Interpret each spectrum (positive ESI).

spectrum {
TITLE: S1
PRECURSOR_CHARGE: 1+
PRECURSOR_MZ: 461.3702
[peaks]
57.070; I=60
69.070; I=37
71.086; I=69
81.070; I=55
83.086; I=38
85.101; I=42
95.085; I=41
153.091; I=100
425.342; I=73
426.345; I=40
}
Small ions: 95.085 C7H11+, 85.101 C6H13+, 83.086 C6H11+, 81.070 C6H9+, 71.086 C5H11+, 69.070 C5H9+, 57.070 C4H9+. tR 5.1 min.

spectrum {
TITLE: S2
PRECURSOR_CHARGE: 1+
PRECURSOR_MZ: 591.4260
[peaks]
81.070; I=17 C6H9+
85.029; I=3
95.086; I=4
107.049; I=3
157.101; I=3
411.362; I=100 C29H47O+
412.366; I=33
429.373; I=6 C29H49O2+
}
[M+H]+ of C35H58O7; a weak lead is CCC(CCC(C)C1CCC2C3C(=O)C=C4CC(OC5OC(CO)C(O)C(O)C5O)CCC4(C)C3CCC12C)C(C)C or something close to it. Estimated probability 0.67. tR 5.1 min.
Possible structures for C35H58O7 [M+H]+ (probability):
- CCC(CCC(C)C1CCC2C3C(=O)C=C4CC(OC5OC(CO)C(O)C(O)C5O)CCC4(C)C3CCC12C)C(C)C: 0.67
- none of these: 0.33

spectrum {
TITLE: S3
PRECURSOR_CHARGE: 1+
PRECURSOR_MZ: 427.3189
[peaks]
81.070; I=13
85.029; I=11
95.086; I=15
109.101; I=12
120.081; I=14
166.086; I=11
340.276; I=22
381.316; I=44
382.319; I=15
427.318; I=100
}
Precursor loses CH2O2 to 381.316. Small ions: 120.081 C8H10N+, 109.101 C8H13+, 95.086 C7H11+, 85.029 C4H5O2+, 81.070 C6H9+. Often a marker: 120.081 (phenylalanine immonium); isomers are possible. tR 5.1 min.

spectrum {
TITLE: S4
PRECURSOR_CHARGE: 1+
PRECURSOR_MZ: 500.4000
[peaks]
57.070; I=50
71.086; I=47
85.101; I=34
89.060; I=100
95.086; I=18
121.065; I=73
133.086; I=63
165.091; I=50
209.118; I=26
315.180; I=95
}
Small ions: 95.086 C7H11+, 89.060 C4H9O2+, 85.101 C6H13+, 71.086 C5H11+, 57.070 C4H9+. Often a marker: 89.060 (polyethylene glycol unit); isomers are possible. tR 5.1 min.

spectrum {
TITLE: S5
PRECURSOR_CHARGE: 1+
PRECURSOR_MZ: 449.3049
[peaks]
57.070; I=13 C4H9+
71.086; I=11 C5H11+
81.070; I=8 C6H9+
83.085; I=7 C6H11+
95.086; I=9 C7H11+
109.101; I=10 C8H13+
362.259; I=18
363.261; I=7
369.297; I=7
449.303; I=100 C28H42NaO3+ precursor
}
Tentative composition C28H42NaO3+. A better scan would help confirm this. Estimated probability 0.73. tR 5.1 min.

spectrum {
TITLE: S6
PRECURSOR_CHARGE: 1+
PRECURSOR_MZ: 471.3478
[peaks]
95.086; I=15 C7H11+
109.101; I=12 C8H13+
161.133; I=12 C12H17+
339.268; I=15 C24H35O+
369.316; I=24 C26H41O+
383.331; I=15 C27H43O+
411.326; I=90 C28H43O2+
412.329; I=28
453.336; I=15 C30H45O3+
471.347; I=100 C30H47O4+ precursor
}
Ion C30H47O4+, likely [M+H]+ of C30H46O4; structure open. A better scan would help confirm this. Estimated probability 0.72. tR 5.1 min.

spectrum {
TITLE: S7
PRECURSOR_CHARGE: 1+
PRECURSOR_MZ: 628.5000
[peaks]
57.070; I=40 C4H9+
71.086; I=35 C5H11+
83.086; I=15 C6H11+
85.101; I=28 C6H13+
89.060; I=100 C4H9O2+
95.086; I=17 C7H11+
105.034; I=17 C7H5O+
133.086; I=64 C6H13O3+
149.060; I=25 C9H9O2+
177.113; I=23 C8H17O4+
}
[M+NH4]+ of C32H66O10; a weak lead is CCCCCCCCCCCCCCOCCOCCOCCOCCOCCOCCOCCOCCOCCO or something close to it. Class: Organooxygen compounds. Estimated probability 0.50. tR 5.1 min.
Possible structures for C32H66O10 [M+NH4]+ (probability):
- CCCCCCCCCCCCCCOCCOCCOCCOCCOCCOCCOCCOCCOCCO: 0.50
- CCCCCCCCCCCCOCCCCOCCOCCOCCOCCOCCOCCOCCOCCO: 0.03
- none of these: 0.47

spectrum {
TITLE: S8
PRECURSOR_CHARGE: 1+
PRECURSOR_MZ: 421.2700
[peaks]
57.070; I=36 C4H9+
71.086; I=30 C5H11+
81.070; I=12 C6H9+
85.101; I=19 C6H13+
89.060; I=22
95.086; I=20 C7H11+
98.984; I=27 H4O4P+
155.010; I=100 C3H8O5P+
171.138; I=28 C10H19O2+
195.123; I=14
}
Tentative composition C21H42O6P+. A better scan would help confirm this. Estimated probability 0.73. tR 5.1 min.
Possible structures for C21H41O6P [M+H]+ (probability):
- CPA(18:0/0:0), CCCCCCCCCCCCCCCCCC(=O)OCC1COP(=O)(O)O1: 0.26
- none of these: 0.74

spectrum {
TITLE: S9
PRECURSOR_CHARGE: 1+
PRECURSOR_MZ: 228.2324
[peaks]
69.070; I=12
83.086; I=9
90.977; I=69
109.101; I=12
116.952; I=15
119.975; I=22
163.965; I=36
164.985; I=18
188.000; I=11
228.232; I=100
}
Tentative composition C14H30NO+. Some main peaks are unassigned, so the spectrum may be mixed. tR 5.1 min.

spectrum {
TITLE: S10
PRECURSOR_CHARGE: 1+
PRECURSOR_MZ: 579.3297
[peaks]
152.995; I=17 C3H6O5P+
162.979; I=18 C4H4O5P+
180.990; I=97 C4H6O6P+
216.990; I=11 C7H6O6P+
219.006; I=16 C7H8O6P+
235.000; I=51 C7H8O7P+
237.052; I=16 C8H14O6P+
244.985; I=20 C8H6O7P+
262.995; I=100 C8H8O8P+
319.058; I=20
}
Tentative composition C28H52O10P+. Estimated probability 0.67. tR 5.1 min.

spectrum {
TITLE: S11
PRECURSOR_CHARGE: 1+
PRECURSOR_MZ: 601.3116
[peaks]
177.029; I=10 C4H11NaO4P+
179.068; I=38 C8H12NaO3+
213.029; I=8 C7H11NaO4P+
259.034; I=46 C8H13NaO6P+
309.278; I=10
315.096; I=63 C12H21NaO6P+
499.243; I=18
527.239; I=14 C24H41NaO9P+
545.248; I=9 C24H43NaO10P+
601.312; I=100 C28H51NaO10P+ precursor
}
Ion C28H51NaO10P+, likely [M+Na]+ of C28H51O10P; structure open. Estimated probability 0.82. tR 5.1 min.

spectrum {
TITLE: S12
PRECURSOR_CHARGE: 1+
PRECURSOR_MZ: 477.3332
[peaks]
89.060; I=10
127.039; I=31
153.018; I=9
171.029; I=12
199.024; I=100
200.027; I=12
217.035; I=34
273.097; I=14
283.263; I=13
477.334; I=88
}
Small ions: 89.060 C4H9O2+. tR 5.1 min.

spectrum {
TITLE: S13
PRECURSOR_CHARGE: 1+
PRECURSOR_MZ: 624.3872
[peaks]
152.995; I=10 C3H6O5P+
180.990; I=88 C4H6O6P+
219.006; I=13 C7H8O6P+
235.000; I=34 C7H8O7P+
237.053; I=17 C8H14O6P+
244.985; I=14 C8H6O7P+
262.995; I=100 C8H8O8P+
319.058; I=18 C12H16O8P+
375.121; I=14
449.194; I=23
}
Tentative composition C30H59NO10P+. Estimated probability 0.67. tR 5.1 min.

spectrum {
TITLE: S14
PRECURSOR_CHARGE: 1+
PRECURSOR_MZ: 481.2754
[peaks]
57.034; I=33 C3H5O+
57.070; I=41 C4H9+
59.050; I=29 C3H7O+
71.086; I=44 C5H11+
85.101; I=31 C6H13+
87.044; I=100 C4H7O2+
89.060; I=76 C4H9O2+
95.086; I=17 C7H11+
133.086; I=44 C6H13O3+
481.274; I=88 C24H42NaO8+ precursor
}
Ion C24H42NaO8+, likely [M+Na]+ of C24H42O8; structure open. Class: Carboxylic acids and derivatives. Another ion of the same compound would help confirm this. Estimated probability 0.89. tR 5.1 min.

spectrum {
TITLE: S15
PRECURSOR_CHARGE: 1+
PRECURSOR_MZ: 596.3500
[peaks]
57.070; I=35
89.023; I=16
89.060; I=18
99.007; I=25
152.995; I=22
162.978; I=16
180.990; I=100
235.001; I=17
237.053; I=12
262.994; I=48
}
Small ions: 99.007 C4H3O3+, 89.060 C4H9O2+, 89.023 C3H5O3+, 57.070 C4H9+. Often a marker: 89.060 (polyethylene glycol unit); isomers are possible. tR 5.1 min.

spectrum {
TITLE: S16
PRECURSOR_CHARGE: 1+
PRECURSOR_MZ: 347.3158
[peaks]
57.070; I=31 C4H9+
71.086; I=30 C5H11+
85.101; I=19 C6H13+
87.044; I=4
89.060; I=100
90.063; I=4
107.070; I=5 C4H11O3+
133.086; I=18
151.096; I=34 C6H15O4+
}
Likely 2-[2-(2-tetradecoxyethoxy)ethoxy]ethanol, CCCCCCCCCCCCCCOCCOCCOCCO or a close isomer (C20H42O4, [M+H]+). Class: Organooxygen compounds. Estimated probability 0.71. tR 5.2 min.
Possible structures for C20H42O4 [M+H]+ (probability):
- 2-[2-(2-tetradecoxyethoxy)ethoxy]ethanol, CCCCCCCCCCCCCCOCCOCCOCCO: 0.71
- none of these: 0.29

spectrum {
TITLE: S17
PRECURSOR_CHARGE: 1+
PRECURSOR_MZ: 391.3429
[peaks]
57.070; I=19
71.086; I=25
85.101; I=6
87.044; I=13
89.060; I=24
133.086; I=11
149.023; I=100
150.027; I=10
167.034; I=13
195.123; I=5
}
Tentative composition C22H47O5+. tR 5.2 min.

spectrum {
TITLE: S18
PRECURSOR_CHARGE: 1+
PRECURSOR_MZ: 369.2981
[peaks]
57.070; I=9 C4H9+
62.061; I=11
71.086; I=7 C5H11+
81.070; I=7 C6H9+
86.060; I=15
87.044; I=7 C4H7O2+
95.086; I=9 C7H11+
109.101; I=7 C8H13+
335.293; I=12
369.298; I=100 C22H41O4+ precursor
}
Tentative composition C22H41O4+. A better scan would help confirm this. Estimated probability 0.76. tR 5.2 min.

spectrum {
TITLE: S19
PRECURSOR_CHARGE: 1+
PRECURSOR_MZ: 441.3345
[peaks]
57.070; I=15 C4H9+
81.070; I=14 C6H9+
87.044; I=12 C4H7O2+
95.086; I=20 C7H11+
109.101; I=17 C8H13+
285.185; I=14 C19H25O2+
399.201; I=13
423.326; I=100 C29H43O2+
424.330; I=35
441.333; I=43 C29H45O3+ precursor
}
Ion C29H45O3+, likely [M+H]+ of C29H44O3; structure open. Estimated probability 0.85. tR 5.2 min.

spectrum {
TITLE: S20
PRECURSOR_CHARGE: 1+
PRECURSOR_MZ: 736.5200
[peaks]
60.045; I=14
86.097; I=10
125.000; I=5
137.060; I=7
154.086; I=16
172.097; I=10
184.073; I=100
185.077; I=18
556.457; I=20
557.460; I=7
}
Precursor loses C6H12O6 to 556.457. Small ions: 86.097 C5H12N+, 60.045 C2H6NO+. tR 5.2 min.

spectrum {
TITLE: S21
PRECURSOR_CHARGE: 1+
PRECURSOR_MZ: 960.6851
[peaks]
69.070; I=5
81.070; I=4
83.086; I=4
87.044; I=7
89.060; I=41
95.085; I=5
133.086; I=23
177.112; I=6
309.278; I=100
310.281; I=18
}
Small ions: 95.085 C7H11+, 89.060 C4H9O2+, 87.044 C4H7O2+. Often a marker: 89.060 (polyethylene glycol unit); isomers are possible. tR 5.2 min.

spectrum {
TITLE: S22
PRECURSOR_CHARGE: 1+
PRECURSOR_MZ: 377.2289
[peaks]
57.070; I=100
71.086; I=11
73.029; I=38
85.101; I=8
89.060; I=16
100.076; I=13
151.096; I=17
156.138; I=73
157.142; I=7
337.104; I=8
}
Tentative composition C29H29+. Possibly formed in the source. Some main peaks are unassigned, so the spectrum may be mixed. tR 5.2 min.

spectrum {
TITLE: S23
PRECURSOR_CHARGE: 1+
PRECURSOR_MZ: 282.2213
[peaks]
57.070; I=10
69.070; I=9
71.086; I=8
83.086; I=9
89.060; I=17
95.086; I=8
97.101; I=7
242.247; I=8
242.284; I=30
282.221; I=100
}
Small ions: 97.101 C7H13+, 95.086 C7H11+, 83.086 C6H11+, 71.086 C5H11+, 69.070 C5H9+, 57.070 C4H9+. tR 5.2 min.

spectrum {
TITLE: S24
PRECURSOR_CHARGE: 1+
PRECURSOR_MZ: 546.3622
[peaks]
177.055; I=28 C10H9O3+
179.070; I=17 C10H11O3+
207.065; I=19 C11H11O4+
223.060; I=52 C11H11O5+
251.055; I=100 C12H11O6+
252.059; I=15
269.065; I=41 C12H13O7+
307.117; I=15
325.128; I=49
381.191; I=15
}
Ion C28H52NO9+, likely [M+NH4]+ of C28H48O9; structure open. Estimated probability 0.87. tR 5.2 min.

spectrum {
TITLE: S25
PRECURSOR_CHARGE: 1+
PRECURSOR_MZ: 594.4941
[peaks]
55.055; I=12 C4H7+
73.065; I=100 C4H9O+
74.068; I=3
145.122; I=15 C8H17O2+
}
Tentative composition C32H68NO8+. Estimated probability 0.52. tR 5.2 min.
Possible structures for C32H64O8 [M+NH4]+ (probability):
- 1,6,11,16,21,26,31,36-octaoxacyclotetracontane, C1CCOCCCCOCCCCOCCCCOCCCCOCCCCOCCCCOCCCCOC1: 0.32
- none of these: 0.68

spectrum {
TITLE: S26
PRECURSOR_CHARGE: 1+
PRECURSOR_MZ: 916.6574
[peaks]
69.070; I=5 C5H9+
81.070; I=4 C6H9+
83.086; I=3
87.044; I=6 C4H7O2+
89.060; I=35 C4H9O2+
95.086; I=4
133.086; I=21 C6H13O3+
177.112; I=5 C8H17O4+
309.278; I=100 C20H37O2+
310.281; I=15
}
Likely CCCCCCCCC=CCCCCCCCC(=O)OCCOCCOCCOCCOCCOCCOCCOCCOCCOCCOCCOCCOCCOCCO or a close isomer (C46H90O16, [M+NH4]+). Estimated probability 0.74. tR 5.2 min.
Possible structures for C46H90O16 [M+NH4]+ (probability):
- CCCCCCCCC=CCCCCCCCC(=O)OCCOCCOCCOCCOCCOCCOCCOCCOCCOCCOCCOCCOCCOCCO: 0.74
- none of these: 0.26

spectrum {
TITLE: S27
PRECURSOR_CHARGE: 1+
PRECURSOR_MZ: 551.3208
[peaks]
57.070; I=17 C4H9+
71.086; I=18 C5H11+
89.060; I=20 C4H9O2+
95.086; I=24 C7H11+
105.034; I=24 C7H5O+
113.060; I=30 C6H9O2+
133.086; I=16 C6H13O3+
163.075; I=19 C10H11O2+
283.263; I=100 C18H35O2+
551.313; I=36 C28H48NaO9+ precursor
}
Tentative composition C28H48NaO9+. A better scan would help confirm this. Estimated probability 0.73. tR 5.2 min.

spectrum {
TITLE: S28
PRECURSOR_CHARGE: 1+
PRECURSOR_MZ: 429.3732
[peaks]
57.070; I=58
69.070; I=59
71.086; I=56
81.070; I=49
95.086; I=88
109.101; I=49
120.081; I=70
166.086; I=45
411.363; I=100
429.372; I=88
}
Precursor loses H2O to 411.363. Small ions: 120.081 C8H10N+, 109.101 C8H13+, 95.086 C7H11+, 81.070 C6H9+, 71.086 C5H11+, 69.070 C5H9+, 57.070 C4H9+. Often a marker: 120.081 (phenylalanine immonium); isomers are possible. tR 5.2 min.

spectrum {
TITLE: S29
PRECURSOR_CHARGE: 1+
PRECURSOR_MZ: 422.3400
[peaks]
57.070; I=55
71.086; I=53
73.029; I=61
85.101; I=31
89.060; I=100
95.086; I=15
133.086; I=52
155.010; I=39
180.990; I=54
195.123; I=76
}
Small ions: 95.086 C7H11+, 89.060 C4H9O2+, 85.101 C6H13+, 73.029 C3H5O2+, 71.086 C5H11+, 57.070 C4H9+. Often a marker: 89.060 (polyethylene glycol unit); isomers are possible. tR 5.2 min.

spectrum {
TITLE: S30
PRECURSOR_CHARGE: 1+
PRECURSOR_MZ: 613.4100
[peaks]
57.070; I=40 C4H9+
59.050; I=24 C3H7O+
71.086; I=35 C5H11+
73.029; I=24 C3H5O2+
81.070; I=19 C6H9+
87.044; I=60 C4H7O2+
89.060; I=80
95.086; I=25 C7H11+
133.086; I=54
613.408; I=100 C35H58NaO7+ precursor
}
Ion C35H58NaO7+, likely [M+Na]+ of C35H58O7; structure open. Another ion of the same compound would help confirm this. Estimated probability 0.72. tR 5.2 min.

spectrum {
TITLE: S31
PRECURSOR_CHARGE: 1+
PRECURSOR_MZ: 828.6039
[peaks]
69.070; I=4
81.070; I=3
87.044; I=5 C4H7O2+
89.060; I=32 C4H9O2+
95.086; I=4 C7H11+
133.086; I=19 C6H13O3+
177.112; I=5 C8H17O4+
184.073; I=23 C9H12O4+•
309.278; I=100 C20H37O2+
310.282; I=18
}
[M+NH4]+ of C42H82O14; a weak lead is CCCCCCCCC=CCCCCCCCC(=O)OCCOCCOCCOCCOCCOCCOCCOCCOCCOCCOCCOCCO or something close to it. Estimated probability 0.68. tR 5.3 min.
Possible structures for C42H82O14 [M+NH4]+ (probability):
- CCCCCCCCC=CCCCCCCCC(=O)OCCOCCOCCOCCOCCOCCOCCOCCOCCOCCOCCOCCO: 0.68
- none of these: 0.32

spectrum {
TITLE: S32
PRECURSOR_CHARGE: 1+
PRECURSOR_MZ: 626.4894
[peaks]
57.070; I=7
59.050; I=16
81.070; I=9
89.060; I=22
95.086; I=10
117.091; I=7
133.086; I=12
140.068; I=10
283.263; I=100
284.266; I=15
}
Small ions: 95.086 C7H11+, 89.060 C4H9O2+, 81.070 C6H9+, 59.050 C3H7O+, 57.070 C4H9+. Often a marker: 89.060 (polyethylene glycol unit); isomers are possible. tR 5.3 min.

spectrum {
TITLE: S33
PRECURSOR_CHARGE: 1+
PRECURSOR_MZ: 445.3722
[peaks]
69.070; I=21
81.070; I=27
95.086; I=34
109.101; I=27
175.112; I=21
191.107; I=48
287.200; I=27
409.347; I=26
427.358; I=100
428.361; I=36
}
Small ions: 109.101 C8H13+, 95.086 C7H11+, 81.070 C6H9+, 69.070 C5H9+. tR 5.3 min.

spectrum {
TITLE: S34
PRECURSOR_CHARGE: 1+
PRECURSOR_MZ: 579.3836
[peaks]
57.070; I=15 C4H9+
71.086; I=13 C5H11+
89.060; I=19
95.085; I=7 C7H11+
133.086; I=10
267.120; I=50 C12H20NaO5+
309.278; I=9
313.274; I=8 C19H37O3+
323.147; I=12 C15H24NaO6+
579.386; I=100 C31H56NaO8+ precursor
}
Tentative composition C31H56NaO8+. Estimated probability 0.56. tR 5.3 min.

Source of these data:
Source: Homo sapiens
Acquired on: Q Exactive
This injection: material: feces; method: C18 reverse phase, positive ESI, Q Exactive; time: day 5; extract: ethanol-water (9:1)
MassIVE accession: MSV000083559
